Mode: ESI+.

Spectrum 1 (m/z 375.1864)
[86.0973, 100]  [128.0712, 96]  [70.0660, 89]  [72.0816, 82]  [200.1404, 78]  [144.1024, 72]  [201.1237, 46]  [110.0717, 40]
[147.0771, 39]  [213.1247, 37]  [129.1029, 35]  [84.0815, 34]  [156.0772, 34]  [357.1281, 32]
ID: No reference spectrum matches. Formula candidates: C15H27N4O7+ 0.51. Top candidate: [M+H]+ of C15H26N4O7. Assuming C15H27N4O7+: peaks explained: 128.0712 C6H10NO2+, 86.0973 C5H12N+, 70.0660 C4H8N+. Retention time: 333 s.

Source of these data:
Source given for the study: cereal vinegar sediment (food)
Acquired on: Q Exactive HF-X
Extract: 80% methanol
Material: cereal vinegar sediment
Method: positive mode, HSS T3, Q Exactive HF-X
Data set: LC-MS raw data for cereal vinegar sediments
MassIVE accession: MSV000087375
